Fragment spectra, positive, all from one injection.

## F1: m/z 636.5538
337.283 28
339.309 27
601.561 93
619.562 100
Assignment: Likely inorganic or metal-containing ion. Confidence 0.80. Elutes at 22.5 min.

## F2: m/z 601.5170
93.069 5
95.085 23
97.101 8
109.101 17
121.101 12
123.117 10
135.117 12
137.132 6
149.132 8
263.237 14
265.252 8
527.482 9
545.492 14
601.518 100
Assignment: Tentative composition C39H69O4+. Confidence 0.85. Elutes at 22.5 min.
Annotated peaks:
93.069: C7H9+
95.085: C7H11+
97.101: C7H13+
109.101: C8H13+
121.101: C9H13+
123.117: C9H15+
135.117: C10H15+
137.132: C10H17+
149.132: C11H17+
263.237: C18H31O+
265.252: C18H33O+
527.482: C36H63O2+ (loss of C3H6O2)
545.492: C36H65O3+ (loss of C3H4O)
601.518: C39H69O4+ (precursor)

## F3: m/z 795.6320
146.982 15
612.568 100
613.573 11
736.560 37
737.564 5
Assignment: C44H89N2NaO6P+; most likely C44H89N2O6P as [M+Na]+. No structure assigned. Confidence 0.78. Elutes at 22.8 min.
Annotated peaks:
146.982: C2H5NaO4P+
736.560: C41H80NNaO6P+ (loss of C3H9N)

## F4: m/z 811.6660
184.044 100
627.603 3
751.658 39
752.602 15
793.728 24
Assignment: C47H92N2O6P+; most likely C47H91N2O6P as [M+H]+. No structure assigned. This scan alone may not settle the call. Confidence 0.74. Elutes at 22.6 min.

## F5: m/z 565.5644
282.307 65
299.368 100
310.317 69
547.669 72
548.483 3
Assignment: Ion formula C36H73N2O2+; adduct and structure open. This scan alone may not settle the call. Much of the strong signal is not assigned to this ion. Elutes at 22.9 min.

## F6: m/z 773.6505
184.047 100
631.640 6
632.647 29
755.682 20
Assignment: Tentative composition C44H90N2O6P+. This scan alone may not settle the call. Elutes at 22.5 min.

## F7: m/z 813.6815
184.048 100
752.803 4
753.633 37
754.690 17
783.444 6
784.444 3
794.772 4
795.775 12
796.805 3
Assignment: Tentative composition C47H94N2O6P+. This scan alone may not settle the call. Elutes at 22.8 min.

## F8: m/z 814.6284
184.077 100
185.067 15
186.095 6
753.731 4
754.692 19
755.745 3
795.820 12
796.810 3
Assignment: Ion formula C46H89NO8P+; adduct and structure open. Elutes at 22.2 min.

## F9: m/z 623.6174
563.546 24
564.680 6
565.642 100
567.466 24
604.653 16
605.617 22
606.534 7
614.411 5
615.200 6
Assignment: Likely inorganic or metal-containing ion. This scan alone may not settle the call. Confidence 0.78. Elutes at 22.9 min.

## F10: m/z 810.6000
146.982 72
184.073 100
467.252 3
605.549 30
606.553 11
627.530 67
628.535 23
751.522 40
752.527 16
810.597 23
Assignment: Tentative composition C46H85NO8P+. This scan alone may not settle the call. Elutes at 22.0 min.

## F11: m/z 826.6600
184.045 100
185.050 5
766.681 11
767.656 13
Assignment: Tentative composition C48H91NO7P+. The selected precursor is its M+2 isotope peak. Elutes at 23.1 min.

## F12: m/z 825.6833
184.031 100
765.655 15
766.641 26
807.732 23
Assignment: Tentatively the lipid SM 43:3;O2 (C48H93N2O6P, [M+H]+). This scan alone may not settle the call. Confidence 0.51. Elutes at 22.8 min.

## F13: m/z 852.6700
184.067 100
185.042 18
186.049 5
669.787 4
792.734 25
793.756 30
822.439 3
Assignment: Tentative composition C50H93NO7P+. The selected precursor is its M+2 isotope peak. Elutes at 23.0 min.

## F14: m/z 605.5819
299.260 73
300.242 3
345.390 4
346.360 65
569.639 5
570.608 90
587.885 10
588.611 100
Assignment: Likely inorganic or metal-containing ion. This scan alone may not settle the call. Confidence 0.78. Elutes at 22.7 min.

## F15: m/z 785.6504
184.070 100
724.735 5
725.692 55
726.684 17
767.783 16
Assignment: Ion formula C45H90N2O6P+; adduct and structure open. This scan alone may not settle the call. Elutes at 22.6 min.

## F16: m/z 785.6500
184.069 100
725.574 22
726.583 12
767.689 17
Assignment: Tentative composition C45H90N2O6P+. Elutes at 22.0 min.

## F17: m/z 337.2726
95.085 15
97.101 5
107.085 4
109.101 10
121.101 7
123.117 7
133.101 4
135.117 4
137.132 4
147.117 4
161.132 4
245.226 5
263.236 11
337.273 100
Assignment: Tentatively the lipid MG 18:2 (C21H38O4, [M+H-H2O]+). Confidence 0.65. Elutes at 22.6 min.
Annotated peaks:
95.085: C7H11+
97.101: C7H13+
107.085: C8H11+
109.101: C8H13+
121.101: C9H13+
123.117: C9H15+
133.101: C10H13+
135.117: C10H15+
137.132: C10H17+
147.117: C11H15+
161.132: C12H17+
245.226: C18H29+ (loss of C3H8O3)
263.236: C18H31O+ (loss of C3H6O2)
337.273: C21H37O3+ (precursor)

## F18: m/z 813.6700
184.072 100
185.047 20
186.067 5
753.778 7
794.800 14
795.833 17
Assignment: Tentative composition C47H92N2O6P+. The selected precursor is its M+2 isotope peak. Elutes at 22.5 min.

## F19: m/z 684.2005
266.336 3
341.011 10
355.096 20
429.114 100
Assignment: Likely siloxane background ion. This scan alone may not settle the call. Confidence 0.93. Elutes at 21.8 min.

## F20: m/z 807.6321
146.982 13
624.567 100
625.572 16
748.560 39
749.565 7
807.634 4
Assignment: Tentatively the lipid SM 40:2;O2 (C45H89N2O6P, [M+Na]+). Confidence 0.50. Elutes at 22.3 min.
Annotated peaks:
146.982: C2H5NaO4P+
748.560: C42H80NNaO6P+ (loss of C3H9N)
807.634: C45H89N2NaO6P+ (precursor)

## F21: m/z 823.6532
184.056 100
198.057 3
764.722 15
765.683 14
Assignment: Tentative composition C46H91N2NaO6P+. The selected precursor is its M+2 isotope peak. Elutes at 23.0 min.

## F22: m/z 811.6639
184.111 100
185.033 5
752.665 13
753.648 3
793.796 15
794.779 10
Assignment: Likely the lipid SM 42:3;O2 (C47H91N2O6P, [M+H]+). This scan alone may not settle the call. Confidence 0.75. Elutes at 22.2 min.
Annotated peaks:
184.111: C13H14N+
185.033: C3H10N2O5P+
752.665: C46H91NO4P+ (loss of CHNO2)

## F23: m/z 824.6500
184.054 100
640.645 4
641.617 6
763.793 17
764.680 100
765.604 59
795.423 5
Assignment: Tentative composition C48H91NO7P+. This scan alone may not settle the call. Elutes at 22.7 min.

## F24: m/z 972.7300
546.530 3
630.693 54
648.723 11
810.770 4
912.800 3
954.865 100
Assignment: Ion formula C54H102NO13+; adduct and structure open. This scan alone may not settle the call. Much of the strong signal is not assigned to this ion. Elutes at 23.1 min.

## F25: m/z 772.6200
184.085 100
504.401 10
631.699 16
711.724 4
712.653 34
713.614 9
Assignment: Tentative composition C44H87NO7P+. This scan alone may not settle the call. Confidence 0.68. Elutes at 22.8 min.

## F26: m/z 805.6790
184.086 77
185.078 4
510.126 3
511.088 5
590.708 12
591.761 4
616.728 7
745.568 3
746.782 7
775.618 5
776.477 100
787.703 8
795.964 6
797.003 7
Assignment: Tentative composition C45H94N2O7P+. This scan alone may not settle the call. Elutes at 22.7 min.

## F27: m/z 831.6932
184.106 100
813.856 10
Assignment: Tentative composition C47H96N2O7P+. This scan alone may not settle the call. Much of the strong signal is not assigned to this ion. Elutes at 22.6 min.

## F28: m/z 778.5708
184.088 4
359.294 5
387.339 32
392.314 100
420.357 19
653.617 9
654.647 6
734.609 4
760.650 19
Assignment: Ion formula C45H81NO7P+; adduct and structure open. This scan alone may not settle the call. Confidence 0.98. Elutes at 22.4 min.
Annotated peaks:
359.294: C24H39O2+
392.314: C24H42NO3+
420.357: C27H48O3+•

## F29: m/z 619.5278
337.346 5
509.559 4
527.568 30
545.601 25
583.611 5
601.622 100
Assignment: Likely inorganic or metal-containing ion. Confidence 0.65. Elutes at 22.6 min.

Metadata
Instrument: LTQ Velos ETD
Run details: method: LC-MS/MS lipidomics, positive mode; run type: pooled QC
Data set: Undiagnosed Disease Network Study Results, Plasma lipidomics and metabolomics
